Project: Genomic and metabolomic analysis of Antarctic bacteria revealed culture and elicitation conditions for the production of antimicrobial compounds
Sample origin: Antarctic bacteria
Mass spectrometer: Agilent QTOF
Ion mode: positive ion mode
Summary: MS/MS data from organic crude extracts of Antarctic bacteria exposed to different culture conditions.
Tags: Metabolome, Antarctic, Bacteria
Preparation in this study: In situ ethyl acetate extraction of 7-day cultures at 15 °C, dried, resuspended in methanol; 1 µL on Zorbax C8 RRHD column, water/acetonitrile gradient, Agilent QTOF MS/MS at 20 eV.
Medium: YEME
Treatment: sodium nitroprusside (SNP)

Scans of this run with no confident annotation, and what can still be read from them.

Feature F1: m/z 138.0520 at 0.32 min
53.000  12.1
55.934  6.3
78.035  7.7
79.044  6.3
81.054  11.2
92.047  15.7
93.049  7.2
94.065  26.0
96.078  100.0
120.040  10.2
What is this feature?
Best ion formula, uncertain: C5H9NNaO2+. This scan alone may not settle the call.

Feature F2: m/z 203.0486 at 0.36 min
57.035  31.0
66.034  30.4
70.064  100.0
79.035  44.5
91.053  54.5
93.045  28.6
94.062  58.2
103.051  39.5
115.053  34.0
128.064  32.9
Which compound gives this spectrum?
Small ions: 70.064 C4H8N+, 57.035 C3H5O+.

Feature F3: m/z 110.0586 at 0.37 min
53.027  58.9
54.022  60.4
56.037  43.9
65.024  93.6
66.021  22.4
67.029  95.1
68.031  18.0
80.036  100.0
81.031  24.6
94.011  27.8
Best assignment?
The ion is C6H8NO+. This scan alone may not settle the call. Much of the strong signal is not assigned to this ion.

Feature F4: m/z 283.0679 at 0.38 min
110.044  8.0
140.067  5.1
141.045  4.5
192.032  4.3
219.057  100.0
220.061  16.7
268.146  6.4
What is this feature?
Unknown.

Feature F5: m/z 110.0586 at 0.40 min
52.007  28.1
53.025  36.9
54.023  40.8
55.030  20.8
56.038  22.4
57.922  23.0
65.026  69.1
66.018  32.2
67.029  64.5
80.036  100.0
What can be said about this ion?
Best ion formula, uncertain: C6H8NO+. This scan alone may not settle the call. Much of the strong signal is not assigned to this ion.

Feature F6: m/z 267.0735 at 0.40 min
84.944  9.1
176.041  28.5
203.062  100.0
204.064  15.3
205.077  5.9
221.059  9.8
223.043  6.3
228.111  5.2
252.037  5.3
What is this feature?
Best ion formula, uncertain: C10H16N2NaO3S+. This scan alone may not settle the call.
Assigned peaks: 203.062 C9H12N2NaS+ loss of CH2O2 + H2O; 205.077 C9H14N2NaS+ loss of CH2O3
Possible structures for C10H16N2O3S [M+Na]+ (probability): Cyclo(L-Pro-OMet), C[S+]([O-])CCC1NC(=O)C2CCCN2C1=O, p=0.22; not listed, p=0.78

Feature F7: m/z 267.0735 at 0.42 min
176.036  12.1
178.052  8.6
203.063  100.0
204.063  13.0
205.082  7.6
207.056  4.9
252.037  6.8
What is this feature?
Best ion formula, uncertain: C10H16N2NaO3S+. This scan alone may not settle the call.

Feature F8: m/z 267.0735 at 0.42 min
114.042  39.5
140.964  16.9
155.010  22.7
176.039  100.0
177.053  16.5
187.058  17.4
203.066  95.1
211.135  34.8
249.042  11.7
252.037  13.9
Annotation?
Best ion formula, uncertain: C10H16N2NaO3S+. This scan alone may not settle the call.
Assigned peaks: 176.039 C6H10NO3S+ loss of C4H6NNa; 177.053 C8H10NaO3+ loss of C2H6N2S; 203.066 C10H12NaO3+ loss of H4N2S
Possible structures for C10H16N2O3S [M+Na]+ (probability): Cyclo(L-Pro-OMet), C[S+]([O-])CCC1NC(=O)C2CCCN2C1=O, p=0.22; not listed, p=0.78

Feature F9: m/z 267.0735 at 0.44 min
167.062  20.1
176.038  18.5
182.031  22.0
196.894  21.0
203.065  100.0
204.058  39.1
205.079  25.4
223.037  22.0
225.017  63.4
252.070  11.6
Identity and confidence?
Best ion formula, uncertain: C10H16N2NaO3S+. This scan alone may not settle the call.

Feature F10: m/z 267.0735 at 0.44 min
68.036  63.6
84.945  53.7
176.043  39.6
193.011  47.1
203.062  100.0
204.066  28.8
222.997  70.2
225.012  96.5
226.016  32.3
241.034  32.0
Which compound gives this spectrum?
Best ion formula, uncertain: C10H16N2NaO3S+. This scan alone may not settle the call. Much of the strong signal is not assigned to this ion.

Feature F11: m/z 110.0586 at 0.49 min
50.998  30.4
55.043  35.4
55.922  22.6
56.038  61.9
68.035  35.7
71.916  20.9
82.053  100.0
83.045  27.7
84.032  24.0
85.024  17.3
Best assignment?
The ion is C6H8NO+. This scan alone may not settle the call.

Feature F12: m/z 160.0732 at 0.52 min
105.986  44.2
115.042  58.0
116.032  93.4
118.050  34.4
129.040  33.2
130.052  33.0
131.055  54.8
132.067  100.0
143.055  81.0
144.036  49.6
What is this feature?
Best ion formula, uncertain: C8H11NNaO+. Another ion of the same compound would help confirm this.

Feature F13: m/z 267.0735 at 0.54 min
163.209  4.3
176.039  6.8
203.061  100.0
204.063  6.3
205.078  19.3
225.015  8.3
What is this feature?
Best ion formula, uncertain: C10H16N2NaO3S+. This scan alone may not settle the call.
Assigned peaks: 203.061 C9H12N2NaS+ loss of CH2O2 + H2O; 205.078 C9H14N2NaS+ loss of CH2O3
Possible structures for C10H16N2O3S [M+Na]+ (probability): Cyclo(L-Pro-OMet), C[S+]([O-])CCC1NC(=O)C2CCCN2C1=O, p=0.22; not listed, p=0.78

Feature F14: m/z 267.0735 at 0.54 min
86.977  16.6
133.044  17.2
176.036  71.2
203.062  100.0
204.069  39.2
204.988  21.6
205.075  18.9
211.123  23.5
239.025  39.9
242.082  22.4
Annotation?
Best ion formula, uncertain: C10H16N2NaO3S+. This scan alone may not settle the call.
Assigned peaks: 203.062 C9H12N2NaS+ loss of CH2O2 + H2O; 204.069 C8H14NO3S+ loss of C2H2NNa; 205.075 C9H14N2NaS+ loss of CH2O3
Possible structures for C10H16N2O3S [M+Na]+ (probability): Cyclo(L-Pro-OMet), C[S+]([O-])CCC1NC(=O)C2CCCN2C1=O, p=0.22; not listed, p=0.78

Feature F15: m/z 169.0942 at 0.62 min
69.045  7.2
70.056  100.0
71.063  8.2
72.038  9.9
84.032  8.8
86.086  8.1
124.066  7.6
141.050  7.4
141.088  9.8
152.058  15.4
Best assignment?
No annotation.

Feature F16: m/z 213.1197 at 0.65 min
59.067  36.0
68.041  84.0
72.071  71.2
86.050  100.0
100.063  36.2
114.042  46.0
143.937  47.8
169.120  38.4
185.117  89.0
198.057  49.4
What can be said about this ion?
No annotation.

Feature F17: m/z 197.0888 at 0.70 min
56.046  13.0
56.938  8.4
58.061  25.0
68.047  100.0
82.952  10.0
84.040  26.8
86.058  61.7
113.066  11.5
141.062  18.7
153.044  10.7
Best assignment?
Losses from the precursor: C5H7NO3 to 68.047.

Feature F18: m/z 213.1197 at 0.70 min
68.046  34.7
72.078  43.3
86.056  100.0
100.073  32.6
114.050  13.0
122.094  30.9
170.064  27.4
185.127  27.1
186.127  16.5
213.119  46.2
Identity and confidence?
Losses from the precursor: CO to 185.127.

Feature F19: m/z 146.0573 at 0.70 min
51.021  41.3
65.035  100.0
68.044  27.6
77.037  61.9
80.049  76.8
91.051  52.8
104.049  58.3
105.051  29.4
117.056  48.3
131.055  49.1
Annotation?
Best ion formula, uncertain: C7H9NNaO+. This scan alone may not settle the call.
Assigned peaks: 80.049 C5H6N+ loss of C2H3NaO; 104.049 C7H6N+ loss of H3NaO

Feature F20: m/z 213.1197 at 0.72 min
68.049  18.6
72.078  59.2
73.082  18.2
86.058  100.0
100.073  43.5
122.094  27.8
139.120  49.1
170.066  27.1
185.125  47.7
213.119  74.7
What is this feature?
Losses from the precursor: CO to 185.125, C2H2O3 to 139.120.

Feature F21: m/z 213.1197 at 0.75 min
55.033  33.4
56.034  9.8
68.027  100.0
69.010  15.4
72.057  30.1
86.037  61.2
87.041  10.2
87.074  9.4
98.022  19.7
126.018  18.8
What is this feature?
Not annotated.

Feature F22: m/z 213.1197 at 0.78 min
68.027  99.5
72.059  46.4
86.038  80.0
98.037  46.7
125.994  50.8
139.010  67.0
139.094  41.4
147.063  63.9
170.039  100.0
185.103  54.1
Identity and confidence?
Not annotated.

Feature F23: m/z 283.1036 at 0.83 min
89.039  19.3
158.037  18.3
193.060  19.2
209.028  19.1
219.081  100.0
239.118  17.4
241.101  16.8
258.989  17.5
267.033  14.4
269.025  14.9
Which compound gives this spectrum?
Best ion formula, uncertain: C16H15N2O3+. This scan alone may not settle the call.

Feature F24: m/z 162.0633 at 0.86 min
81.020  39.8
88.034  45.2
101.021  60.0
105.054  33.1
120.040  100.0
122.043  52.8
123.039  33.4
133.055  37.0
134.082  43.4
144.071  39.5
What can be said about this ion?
Small ions: 105.054 C4H9O3+.

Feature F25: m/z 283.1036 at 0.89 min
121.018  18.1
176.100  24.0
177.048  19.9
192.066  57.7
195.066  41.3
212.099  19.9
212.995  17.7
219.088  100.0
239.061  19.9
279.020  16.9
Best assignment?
Best ion formula, uncertain: C16H15N2O3+. This scan alone may not settle the call.

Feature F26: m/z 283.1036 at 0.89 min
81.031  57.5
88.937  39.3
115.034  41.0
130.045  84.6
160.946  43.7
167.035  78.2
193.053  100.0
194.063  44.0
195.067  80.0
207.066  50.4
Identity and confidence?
Best ion formula, uncertain: C16H15N2O3+. This scan alone may not settle the call.

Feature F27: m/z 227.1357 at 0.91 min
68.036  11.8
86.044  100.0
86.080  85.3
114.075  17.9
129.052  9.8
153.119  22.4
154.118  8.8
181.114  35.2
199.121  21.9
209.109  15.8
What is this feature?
The ion is C11H19N2O3+. This scan alone may not settle the call.

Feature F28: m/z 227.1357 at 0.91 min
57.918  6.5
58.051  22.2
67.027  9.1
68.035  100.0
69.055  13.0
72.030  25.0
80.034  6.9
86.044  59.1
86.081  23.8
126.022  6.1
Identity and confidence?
[M+H]+ of C11H18N2O3; a weak lead is cyclo(L-Leu-L-4-Hyp), CC(C)CC1NC(=O)C2CC(O)CN2C1=O or something close to it. This scan alone may not settle the call.
Assigned peaks: 80.034 CH6NO3+ loss of C10H13N
Possible structures for C11H18N2O3 [M+H]+ (probability): cyclo(L-Leu-L-4-Hyp), CC(C)CC1NC(=O)C2CC(O)CN2C1=O, p=0.19; CC(C)CC1NC(=O)C2C(O)CCN2C1=O, p=0.05; CCC(C)C1NC(=O)C2CC(O)CN2C1=O, p=0.03; CCC(C)C1NC(=O)C2C(O)CCN2C1=O, p=0.03; not listed, p=0.70

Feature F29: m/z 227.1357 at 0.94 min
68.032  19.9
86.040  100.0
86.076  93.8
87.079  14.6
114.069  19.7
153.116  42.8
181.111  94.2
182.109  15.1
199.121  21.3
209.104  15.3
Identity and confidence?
Best ion formula, uncertain: C11H19N2O3+. This scan alone may not settle the call.

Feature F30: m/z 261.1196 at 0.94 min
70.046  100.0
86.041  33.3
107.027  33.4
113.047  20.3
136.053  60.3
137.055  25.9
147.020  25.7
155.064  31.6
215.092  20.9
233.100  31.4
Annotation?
Best ion formula, uncertain: C14H17N2O3+. This scan alone may not settle the call.

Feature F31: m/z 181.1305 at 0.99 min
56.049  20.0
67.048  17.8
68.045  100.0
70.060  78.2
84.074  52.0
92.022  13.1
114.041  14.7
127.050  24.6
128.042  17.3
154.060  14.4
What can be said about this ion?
Small ions: 56.049 C3H6N+.

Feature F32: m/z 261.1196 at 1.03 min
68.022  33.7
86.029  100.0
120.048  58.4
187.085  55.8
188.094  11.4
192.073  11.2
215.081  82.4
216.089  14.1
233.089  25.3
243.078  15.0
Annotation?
The ion is C14H17N2O3+.

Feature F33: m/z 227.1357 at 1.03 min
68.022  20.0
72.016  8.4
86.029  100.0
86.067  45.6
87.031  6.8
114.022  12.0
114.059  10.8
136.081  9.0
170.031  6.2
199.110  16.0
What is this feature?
Best ion formula, uncertain: C11H19N2O3+. This scan alone may not settle the call. Much of the strong signal is not assigned to this ion.

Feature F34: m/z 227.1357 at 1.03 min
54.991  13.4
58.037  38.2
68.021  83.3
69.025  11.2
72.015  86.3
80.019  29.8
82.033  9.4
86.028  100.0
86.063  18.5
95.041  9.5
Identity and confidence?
Best ion formula, uncertain: C11H19N2O3+. This scan alone may not settle the call. Much of the strong signal is not assigned to this ion.
